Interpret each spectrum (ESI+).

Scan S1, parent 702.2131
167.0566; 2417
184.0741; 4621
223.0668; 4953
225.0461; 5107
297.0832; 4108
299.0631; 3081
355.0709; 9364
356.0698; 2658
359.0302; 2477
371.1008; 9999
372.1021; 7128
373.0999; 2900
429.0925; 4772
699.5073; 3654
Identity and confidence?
Likely siloxane background ion. This scan alone may not settle the call. Confidence 0.93. Eluted at 12.2 min.

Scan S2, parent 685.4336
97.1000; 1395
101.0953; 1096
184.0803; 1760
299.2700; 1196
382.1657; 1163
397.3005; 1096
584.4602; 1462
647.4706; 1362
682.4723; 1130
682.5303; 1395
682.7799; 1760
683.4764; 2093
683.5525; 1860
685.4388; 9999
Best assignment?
The ion is C42H63NaO4P+. This ion alone may not settle the call. Eluted at 12.1 min.

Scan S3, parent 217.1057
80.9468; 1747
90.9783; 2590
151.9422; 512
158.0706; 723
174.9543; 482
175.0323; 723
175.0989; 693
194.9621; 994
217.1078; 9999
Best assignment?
Likely inorganic or metal-containing ion. This scan alone may not settle the call. Confidence 0.75. Eluted at 13.0 min.

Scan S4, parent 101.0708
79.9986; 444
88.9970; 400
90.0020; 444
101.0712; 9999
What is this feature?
Best ion formula, uncertain: C4H9N2O+. This scan alone may not settle the call. Eluted at 12.3 min.

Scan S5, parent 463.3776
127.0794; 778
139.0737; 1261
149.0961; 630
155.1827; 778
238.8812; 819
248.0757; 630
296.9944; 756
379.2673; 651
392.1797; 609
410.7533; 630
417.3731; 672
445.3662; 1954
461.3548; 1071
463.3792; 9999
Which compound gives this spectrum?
Best ion formula, uncertain: C29H51O4+. Eluted at 11.9 min.

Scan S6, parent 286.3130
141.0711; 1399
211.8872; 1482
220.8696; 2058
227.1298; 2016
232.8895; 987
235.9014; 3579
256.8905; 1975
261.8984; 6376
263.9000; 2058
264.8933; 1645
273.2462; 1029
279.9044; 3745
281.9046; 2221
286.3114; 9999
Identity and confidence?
Best ion formula, uncertain: C18H40NO+. This scan alone may not settle the call. Much of the strong signal is not assigned to this ion. Eluted at 12.0 min.

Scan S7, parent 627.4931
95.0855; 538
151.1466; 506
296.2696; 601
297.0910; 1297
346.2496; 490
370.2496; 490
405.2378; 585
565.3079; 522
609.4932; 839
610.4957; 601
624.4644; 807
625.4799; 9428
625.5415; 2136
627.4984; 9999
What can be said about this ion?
Best ion formula, uncertain: C40H67O5+. This scan alone may not settle the call. Eluted at 12.5 min.

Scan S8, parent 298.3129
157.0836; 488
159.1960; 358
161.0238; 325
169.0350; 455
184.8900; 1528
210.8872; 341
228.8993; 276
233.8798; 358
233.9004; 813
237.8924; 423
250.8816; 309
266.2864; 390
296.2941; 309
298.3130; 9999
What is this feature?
Best ion formula, uncertain: C19H40NO+. This scan alone may not settle the call. Eluted at 11.9 min.

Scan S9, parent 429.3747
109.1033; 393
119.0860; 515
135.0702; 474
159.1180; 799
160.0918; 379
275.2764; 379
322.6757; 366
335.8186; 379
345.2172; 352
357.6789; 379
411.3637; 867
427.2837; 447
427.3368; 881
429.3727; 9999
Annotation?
Best ion formula, uncertain: C29H49O2+. Eluted at 11.8 min.

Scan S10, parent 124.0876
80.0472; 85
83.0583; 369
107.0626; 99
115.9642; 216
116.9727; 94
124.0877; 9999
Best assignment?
The ion is C6H10N3+. This scan alone may not settle the call. Eluted at 12.7 min.

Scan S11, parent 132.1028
86.0962; 9999 "C5H12N+ loss of CH2O2"
87.0997; 440
97.0064; 487
132.1028; 8134 "C6H14NO2+ precursor"
What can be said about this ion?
Ion C6H14NO2+, likely [M+H]+ of C6H13NO2; structure open. Likely class: Carboxylic acids and derivatives. This scan alone may not settle the call. Confidence 0.93. Eluted at 12.0 min.
Candidates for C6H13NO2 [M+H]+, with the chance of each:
Leucine, CC(C)CC(N)C(=O)O (0.47)
Isoleucine, CCC(C)C(N)C(=O)O (0.06)
something else (0.47)

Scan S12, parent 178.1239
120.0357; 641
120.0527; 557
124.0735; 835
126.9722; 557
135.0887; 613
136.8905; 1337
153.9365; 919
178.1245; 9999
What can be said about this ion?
Best ion formula, uncertain: C11H16NO+. This scan alone may not settle the call. Eluted at 11.8 min.

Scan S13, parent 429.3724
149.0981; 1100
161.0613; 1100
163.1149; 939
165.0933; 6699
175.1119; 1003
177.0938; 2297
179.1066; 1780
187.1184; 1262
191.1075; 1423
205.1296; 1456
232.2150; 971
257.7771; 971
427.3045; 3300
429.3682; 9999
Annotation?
Best ion formula, uncertain: C29H49O2+. Eluted at 12.8 min.

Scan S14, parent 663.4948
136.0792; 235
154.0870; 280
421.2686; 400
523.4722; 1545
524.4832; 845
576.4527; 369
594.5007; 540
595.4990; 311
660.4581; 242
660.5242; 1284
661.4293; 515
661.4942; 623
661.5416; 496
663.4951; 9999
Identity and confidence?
Best ion formula, uncertain: C36H72O8P+. Eluted at 12.9 min.

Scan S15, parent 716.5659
252.2715; 1031
264.2709; 9999 "C18H34N+"
265.2761; 2639
282.2800; 2185 "C18H36NO+"
518.4914; 961 "C34H64NO2+"
519.5023; 892
536.4573; 1451
536.5028; 2710 "C34H66NO3+"
537.5213; 1189 "C35H69O3+"
547.3694; 769
698.4926; 769
698.5577; 4475 "C40H76NO8+ loss of H2O"
699.5541; 1941
714.4362; 752
Best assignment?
Ion C40H78NO9+, likely [M+H]+ of C40H77NO9; structure open. Likely class: Sphingolipids. Confidence 0.82. Eluted at 12.4 min.

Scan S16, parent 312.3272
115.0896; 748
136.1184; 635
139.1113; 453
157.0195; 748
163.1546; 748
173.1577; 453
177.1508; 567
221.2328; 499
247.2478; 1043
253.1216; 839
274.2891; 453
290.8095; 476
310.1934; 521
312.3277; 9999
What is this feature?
Best ion formula, uncertain: C20H42NO+. This scan alone may not settle the call. Eluted at 12.3 min.

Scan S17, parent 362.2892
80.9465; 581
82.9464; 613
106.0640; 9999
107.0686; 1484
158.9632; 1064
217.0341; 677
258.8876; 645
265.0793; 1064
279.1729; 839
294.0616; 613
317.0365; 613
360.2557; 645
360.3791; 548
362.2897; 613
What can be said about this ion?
Tentative formulas, best first: C19H40NO5+ (32% of fragment height). Eluted at 12.7 min.

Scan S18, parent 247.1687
80.9437; 2367
107.9376; 778
107.9657; 778
118.0870; 424
124.0874; 9999 "C6H10N3+"
125.0873; 989
186.1109; 989
188.1159; 918 "C11H14N3+ loss of CH5N3"
200.8667; 742
204.9830; 707
235.8932; 565
Which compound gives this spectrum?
Best ion formula, uncertain: C12H19N6+. This scan alone may not settle the call. Confidence 0.90. Eluted at 12.2 min.

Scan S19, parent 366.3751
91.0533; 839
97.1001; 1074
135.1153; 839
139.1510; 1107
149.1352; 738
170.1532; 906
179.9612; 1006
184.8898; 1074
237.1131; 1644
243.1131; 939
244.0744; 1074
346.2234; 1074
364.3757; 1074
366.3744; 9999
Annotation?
The ion is C24H48NO+. This scan alone may not settle the call. Eluted at 12.4 min.

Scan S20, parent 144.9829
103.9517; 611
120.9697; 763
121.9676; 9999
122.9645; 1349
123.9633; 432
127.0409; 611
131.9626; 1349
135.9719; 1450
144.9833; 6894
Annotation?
Best ion formula, uncertain: C5H2N2NaS+. This scan alone may not settle the call. Much of the strong signal is not assigned to this ion. Eluted at 12.5 min.

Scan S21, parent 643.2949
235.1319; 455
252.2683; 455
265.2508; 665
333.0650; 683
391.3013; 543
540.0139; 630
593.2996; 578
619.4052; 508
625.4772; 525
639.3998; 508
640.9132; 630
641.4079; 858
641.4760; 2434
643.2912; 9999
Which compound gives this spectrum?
The ion is C33H50NaO7P2+. This ion alone may not settle the call. Eluted at 11.8 min.

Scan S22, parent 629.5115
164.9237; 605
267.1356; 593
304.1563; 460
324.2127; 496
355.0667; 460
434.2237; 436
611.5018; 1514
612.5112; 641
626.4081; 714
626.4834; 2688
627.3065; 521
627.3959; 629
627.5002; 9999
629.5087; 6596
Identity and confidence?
Neutral losses: H2O to 611.5018. Tentative formulas, best first: C35H69N2O7+ (58% of fragment height). Eluted at 13.1 min.

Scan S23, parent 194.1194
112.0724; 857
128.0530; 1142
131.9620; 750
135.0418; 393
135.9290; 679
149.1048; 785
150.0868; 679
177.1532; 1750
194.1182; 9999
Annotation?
Best ion formula, uncertain: C11H16NO2+. This scan alone may not settle the call. Eluted at 11.9 min.

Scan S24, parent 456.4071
85.1008; 782 "C6H13+"
118.0886; 1145
139.1122; 726 "C9H15O+"
142.1240; 7763 "C8H16NO+"
174.1513; 4274
181.1386; 838
206.0250; 782
251.9536; 810
283.2617; 4943 "C18H35O2+"
341.9937; 893
369.1883; 1061
379.7692; 838
446.3178; 1173
456.4088; 9999 "C27H54NO4+ precursor"
What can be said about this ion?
Best ion formula, uncertain: C27H54NO4+. Confidence 0.59. Eluted at 12.1 min.

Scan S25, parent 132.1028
86.0962; 7133 "C5H12N+ loss of CH2O2"
87.0994; 348
97.0105; 357
106.0183; 449
109.0171; 348
132.1029; 9999 "C6H14NO2+ precursor"
Which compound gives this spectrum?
Ion C6H14NO2+, likely [M+H]+ of C6H13NO2; structure open. Likely class: Carboxylic acids and derivatives. This scan alone may not settle the call. Confidence 0.80. Eluted at 12.6 min.
Candidates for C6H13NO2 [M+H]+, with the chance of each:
Leucine, CC(C)CC(N)C(=O)O (0.25)
Isoleucine, CCC(C)C(N)C(=O)O (0.03)
something else (0.72)

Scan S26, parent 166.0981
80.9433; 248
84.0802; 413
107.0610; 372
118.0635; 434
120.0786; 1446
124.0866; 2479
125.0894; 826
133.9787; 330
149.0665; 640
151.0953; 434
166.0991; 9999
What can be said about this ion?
The ion is C8H12N3O+. This scan alone may not settle the call. Eluted at 13.1 min.

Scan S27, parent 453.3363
82.9448; 512
132.9516; 490
158.9651; 448
187.0388; 6205 "C11H7O3+"
216.9255; 448
228.0637; 704
270.0024; 789
279.1249; 469
284.9675; 533
318.2116; 554
337.2375; 490
411.7157; 512
451.4039; 512
453.3359; 9999 "C30H45O3+ precursor"
Best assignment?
Best ion formula, uncertain: C30H45O3+. This scan alone may not settle the call. Confidence 0.69. Eluted at 12.9 min.

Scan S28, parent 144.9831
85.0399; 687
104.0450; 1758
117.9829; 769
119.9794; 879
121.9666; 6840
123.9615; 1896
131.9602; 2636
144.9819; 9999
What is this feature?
Likely inorganic or metal-containing ion. Confidence 0.80. Eluted at 13.0 min.

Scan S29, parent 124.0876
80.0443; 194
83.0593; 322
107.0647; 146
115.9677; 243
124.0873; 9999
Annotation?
Best ion formula, uncertain: C6H10N3+. Eluted at 12.3 min.

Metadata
Species: Mus musculus
MS platform: maXis
Preparation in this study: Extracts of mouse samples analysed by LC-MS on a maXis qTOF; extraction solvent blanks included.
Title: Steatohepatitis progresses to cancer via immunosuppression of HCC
Keywords: HCC, NAFLD, NASH
